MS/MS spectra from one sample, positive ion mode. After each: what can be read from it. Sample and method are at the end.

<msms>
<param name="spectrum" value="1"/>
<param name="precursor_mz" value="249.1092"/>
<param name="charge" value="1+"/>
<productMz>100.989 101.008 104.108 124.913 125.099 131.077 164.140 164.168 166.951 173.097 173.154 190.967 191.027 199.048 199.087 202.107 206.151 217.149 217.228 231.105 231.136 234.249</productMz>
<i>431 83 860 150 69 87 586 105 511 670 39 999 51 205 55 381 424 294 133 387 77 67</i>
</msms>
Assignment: Best ion formula, uncertain: C12H18NaO4+. A better scan would help confirm this. Much of the strong signal is not assigned to this ion. Observed at 11.0 min.

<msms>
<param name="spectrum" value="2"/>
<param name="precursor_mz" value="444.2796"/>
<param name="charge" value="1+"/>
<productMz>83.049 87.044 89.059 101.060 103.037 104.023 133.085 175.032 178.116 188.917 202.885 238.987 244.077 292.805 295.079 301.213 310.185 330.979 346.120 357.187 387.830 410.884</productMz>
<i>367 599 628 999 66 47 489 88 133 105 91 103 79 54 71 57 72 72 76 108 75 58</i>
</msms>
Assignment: Likely formula C19H38O10 ([M+NH4]+, ion C19H42NO10+). Estimated probability 0.77. Observed at 11.0 min.

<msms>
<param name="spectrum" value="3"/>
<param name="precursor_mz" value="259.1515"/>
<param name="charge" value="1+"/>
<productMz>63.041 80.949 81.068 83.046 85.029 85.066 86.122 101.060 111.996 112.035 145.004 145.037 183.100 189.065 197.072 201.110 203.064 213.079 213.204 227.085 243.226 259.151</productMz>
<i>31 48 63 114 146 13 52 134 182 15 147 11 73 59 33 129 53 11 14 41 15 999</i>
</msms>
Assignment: No formula scored well. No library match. Observed at 11.0 min.

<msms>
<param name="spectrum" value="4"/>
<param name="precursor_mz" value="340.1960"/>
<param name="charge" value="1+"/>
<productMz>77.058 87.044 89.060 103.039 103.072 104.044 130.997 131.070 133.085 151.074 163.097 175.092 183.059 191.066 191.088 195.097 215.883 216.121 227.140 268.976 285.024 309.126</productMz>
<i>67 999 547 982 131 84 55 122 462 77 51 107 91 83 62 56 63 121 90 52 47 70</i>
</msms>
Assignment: Likely formula C14H26O8 ([M+NH4]+, ion C14H30NO8+). Estimated probability 0.85. Observed at 11.0 min.
Structure candidates for C14H26O8 [M+NH4]+, most likely first: 1,4,7,10,13,16,19-heptaoxacyclohenicosan-2-one, O=C1COCCOCCOCCOCCOCCOCCO1 (35%); something else (65%)

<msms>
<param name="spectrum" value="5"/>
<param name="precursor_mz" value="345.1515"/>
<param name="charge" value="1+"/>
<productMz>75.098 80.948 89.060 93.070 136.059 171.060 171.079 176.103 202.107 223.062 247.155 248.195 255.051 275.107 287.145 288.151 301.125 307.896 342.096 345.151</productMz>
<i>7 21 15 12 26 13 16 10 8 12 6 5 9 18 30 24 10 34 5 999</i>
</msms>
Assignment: Ion formula C14H26NaO8+; adduct and structure open. Another ion of the same compound would help confirm this. Observed at 11.1 min.

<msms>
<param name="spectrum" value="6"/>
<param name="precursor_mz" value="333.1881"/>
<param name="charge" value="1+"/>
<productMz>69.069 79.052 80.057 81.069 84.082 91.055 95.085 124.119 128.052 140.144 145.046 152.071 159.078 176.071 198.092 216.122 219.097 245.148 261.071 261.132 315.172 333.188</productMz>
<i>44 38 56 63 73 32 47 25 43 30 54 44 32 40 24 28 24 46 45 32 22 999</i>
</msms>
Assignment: Fragments with one fitting formula: 95.085 C7H11+, 91.055 C7H7+, 81.069 C6H9+. No formula scored well. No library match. Observed at 11.1 min.

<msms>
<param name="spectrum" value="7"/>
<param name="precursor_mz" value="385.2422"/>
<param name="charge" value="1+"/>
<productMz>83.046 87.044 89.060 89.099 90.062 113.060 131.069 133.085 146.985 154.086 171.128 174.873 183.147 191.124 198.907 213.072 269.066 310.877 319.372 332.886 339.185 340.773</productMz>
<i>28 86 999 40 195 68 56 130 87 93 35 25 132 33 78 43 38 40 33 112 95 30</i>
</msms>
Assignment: Fragments with one fitting formula: 154.086 C8H12NO2+, 113.060 C6H9O2+, 89.060 C4H9O2+, 87.044 C4H7O2+. No formula scored well. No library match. Observed at 11.1 min.

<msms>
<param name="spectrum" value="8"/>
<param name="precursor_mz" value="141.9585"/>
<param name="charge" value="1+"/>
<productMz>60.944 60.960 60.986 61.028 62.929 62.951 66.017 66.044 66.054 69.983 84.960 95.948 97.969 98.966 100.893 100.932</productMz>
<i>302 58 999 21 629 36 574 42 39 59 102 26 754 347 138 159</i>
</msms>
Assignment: Likely inorganic or metal-containing ion. Estimated probability 0.65. Observed at 11.1 min.

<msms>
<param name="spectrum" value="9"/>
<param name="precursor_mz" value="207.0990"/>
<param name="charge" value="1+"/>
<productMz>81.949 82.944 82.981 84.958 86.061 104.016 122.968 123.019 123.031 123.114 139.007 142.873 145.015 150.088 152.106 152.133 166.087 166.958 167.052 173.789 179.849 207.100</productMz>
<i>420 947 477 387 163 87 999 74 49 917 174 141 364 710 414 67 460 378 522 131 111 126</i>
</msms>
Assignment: Fragments with one fitting formula: 166.087 C9H12NO2+, 86.061 C4H8NO+. No formula scored well. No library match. Observed at 11.2 min.

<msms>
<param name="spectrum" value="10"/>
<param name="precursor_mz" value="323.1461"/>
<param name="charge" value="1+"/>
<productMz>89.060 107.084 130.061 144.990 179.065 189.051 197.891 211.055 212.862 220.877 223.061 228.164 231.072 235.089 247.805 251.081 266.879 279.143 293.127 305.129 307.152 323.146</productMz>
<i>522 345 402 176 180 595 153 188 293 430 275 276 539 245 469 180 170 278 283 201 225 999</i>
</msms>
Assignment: Best ion formula, uncertain: C15H24NaO6+. The call may need more than this one scan. Much of the strong signal is not assigned to this ion. Observed at 11.2 min.

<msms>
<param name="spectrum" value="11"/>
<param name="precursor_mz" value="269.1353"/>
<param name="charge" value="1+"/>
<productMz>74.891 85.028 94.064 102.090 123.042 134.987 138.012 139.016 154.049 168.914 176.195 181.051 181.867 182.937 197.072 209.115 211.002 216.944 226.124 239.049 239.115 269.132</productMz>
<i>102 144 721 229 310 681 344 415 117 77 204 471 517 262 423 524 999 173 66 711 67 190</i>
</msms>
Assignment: Mass differences fit C2H4O2 to 209.115. Fragments with one fitting formula: 94.064 C6H8N+, 85.028 C4H5O2+. No formula scored well. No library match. Observed at 11.2 min.

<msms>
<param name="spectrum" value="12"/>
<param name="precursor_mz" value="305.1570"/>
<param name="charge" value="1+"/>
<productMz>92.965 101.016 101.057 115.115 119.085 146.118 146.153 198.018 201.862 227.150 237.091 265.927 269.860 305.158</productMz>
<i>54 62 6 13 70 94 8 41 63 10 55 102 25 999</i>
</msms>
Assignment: Fragments with one fitting formula: 146.153 C8H20NO+, 119.085 C9H11+. No formula scored well. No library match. Observed at 11.3 min.

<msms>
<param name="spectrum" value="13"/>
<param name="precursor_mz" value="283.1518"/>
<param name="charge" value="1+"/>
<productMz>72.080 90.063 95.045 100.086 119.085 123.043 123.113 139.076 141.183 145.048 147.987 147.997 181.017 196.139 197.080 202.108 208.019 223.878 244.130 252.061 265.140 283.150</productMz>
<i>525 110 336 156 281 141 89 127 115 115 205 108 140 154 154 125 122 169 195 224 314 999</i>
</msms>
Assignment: Mass differences fit H2O to 265.140. Fragments with one fitting formula: 119.085 C9H11+, 72.080 C4H10N+. No formula scored well. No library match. Observed at 11.3 min.

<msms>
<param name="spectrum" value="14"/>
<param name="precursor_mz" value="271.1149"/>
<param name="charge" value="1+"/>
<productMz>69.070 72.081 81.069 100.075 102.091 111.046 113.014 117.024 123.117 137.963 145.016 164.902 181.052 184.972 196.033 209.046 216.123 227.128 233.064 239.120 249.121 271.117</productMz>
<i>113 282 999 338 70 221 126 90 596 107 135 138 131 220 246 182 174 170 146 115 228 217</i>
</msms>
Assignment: Fragments with one fitting formula: 102.091 C5H12NO+, 81.069 C6H9+, 72.081 C4H10N+, 69.070 C5H9+. No formula scored well. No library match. Observed at 11.3 min.

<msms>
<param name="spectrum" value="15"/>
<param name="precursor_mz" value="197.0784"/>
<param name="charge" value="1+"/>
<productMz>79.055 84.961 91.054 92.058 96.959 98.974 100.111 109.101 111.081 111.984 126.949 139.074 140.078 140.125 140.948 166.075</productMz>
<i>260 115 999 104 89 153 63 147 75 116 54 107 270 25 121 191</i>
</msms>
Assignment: Best ion formula, uncertain: C8H14NaO4+. A better scan would help confirm this. Estimated probability 0.88. Observed at 11.3 min.

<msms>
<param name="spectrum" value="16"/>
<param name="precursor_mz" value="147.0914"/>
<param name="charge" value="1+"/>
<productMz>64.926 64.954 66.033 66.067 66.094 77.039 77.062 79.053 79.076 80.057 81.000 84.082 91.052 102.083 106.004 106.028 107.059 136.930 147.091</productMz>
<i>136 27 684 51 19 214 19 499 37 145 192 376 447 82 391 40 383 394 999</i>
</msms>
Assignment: Likely formula C9H10N2 ([M+H]+, ion C9H11N2+). Observed at 11.4 min.

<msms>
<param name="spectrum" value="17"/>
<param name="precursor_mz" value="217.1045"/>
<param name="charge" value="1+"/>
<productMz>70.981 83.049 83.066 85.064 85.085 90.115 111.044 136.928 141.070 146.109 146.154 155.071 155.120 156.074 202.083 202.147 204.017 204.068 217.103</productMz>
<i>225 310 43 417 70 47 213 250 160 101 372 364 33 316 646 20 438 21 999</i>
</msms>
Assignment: Fragments with one fitting formula: 141.070 C11H9+. No formula scored well. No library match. Observed at 11.5 min.

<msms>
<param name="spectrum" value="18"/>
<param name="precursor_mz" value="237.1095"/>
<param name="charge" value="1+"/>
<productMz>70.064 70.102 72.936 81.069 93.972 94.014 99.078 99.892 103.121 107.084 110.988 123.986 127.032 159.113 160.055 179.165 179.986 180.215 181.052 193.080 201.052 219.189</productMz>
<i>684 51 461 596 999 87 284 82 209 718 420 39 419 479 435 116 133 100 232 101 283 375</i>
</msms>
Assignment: Fragments with one fitting formula: 81.069 C6H9+, 70.064 C4H8N+. No formula scored well. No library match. Observed at 11.5 min.

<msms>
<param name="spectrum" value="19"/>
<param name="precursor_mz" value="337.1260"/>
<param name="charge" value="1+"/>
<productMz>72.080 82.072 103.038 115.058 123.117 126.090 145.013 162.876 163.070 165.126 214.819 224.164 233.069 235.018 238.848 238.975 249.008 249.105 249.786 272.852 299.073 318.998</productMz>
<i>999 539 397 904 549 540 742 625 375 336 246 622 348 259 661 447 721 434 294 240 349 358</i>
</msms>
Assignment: Fragments with one fitting formula: 145.013 C5H5O5+, 123.117 C9H15+, 103.038 C4H7O3+, 72.080 C4H10N+. No formula scored well. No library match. Observed at 11.5 min.

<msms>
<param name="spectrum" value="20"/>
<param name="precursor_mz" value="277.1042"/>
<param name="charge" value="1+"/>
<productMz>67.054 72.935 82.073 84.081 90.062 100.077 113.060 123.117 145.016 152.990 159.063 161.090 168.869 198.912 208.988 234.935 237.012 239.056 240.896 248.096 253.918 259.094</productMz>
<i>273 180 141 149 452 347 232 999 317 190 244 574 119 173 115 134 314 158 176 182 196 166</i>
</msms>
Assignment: Mass differences fit H2O to 259.094. Fragments with one fitting formula: 123.117 C9H15+, 113.060 C6H9O2+, 84.081 C5H10N+, 67.054 C5H7+. No formula scored well. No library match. Observed at 11.5 min.

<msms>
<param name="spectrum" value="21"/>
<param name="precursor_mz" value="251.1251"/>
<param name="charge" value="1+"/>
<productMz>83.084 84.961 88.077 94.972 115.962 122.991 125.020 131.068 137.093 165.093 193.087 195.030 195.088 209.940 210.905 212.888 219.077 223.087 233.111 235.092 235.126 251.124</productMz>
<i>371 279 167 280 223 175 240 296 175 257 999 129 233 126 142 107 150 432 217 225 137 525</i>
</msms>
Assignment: Best ion formula, uncertain: C12H20NaO4+. Much of the strong signal is not assigned to this ion. Observed at 11.5 min.

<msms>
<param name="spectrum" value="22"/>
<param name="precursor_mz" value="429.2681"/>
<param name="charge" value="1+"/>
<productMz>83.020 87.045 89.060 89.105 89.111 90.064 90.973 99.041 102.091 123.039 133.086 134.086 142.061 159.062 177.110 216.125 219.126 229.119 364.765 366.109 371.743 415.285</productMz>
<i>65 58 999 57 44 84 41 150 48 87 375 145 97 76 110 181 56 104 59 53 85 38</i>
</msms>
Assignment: Best ion formula, uncertain: C19H41O10+. Estimated probability 0.83. Observed at 11.5 min.

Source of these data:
Species: Homo sapiens
Acquired on: 6540 Q-TOF LC/MS
Run details: time: 16 h; material: MAIT cells (CD161+ TCR Va7.2+), intracellular extract; treatment: anti-CD3/CD28 antibodies
Dataset: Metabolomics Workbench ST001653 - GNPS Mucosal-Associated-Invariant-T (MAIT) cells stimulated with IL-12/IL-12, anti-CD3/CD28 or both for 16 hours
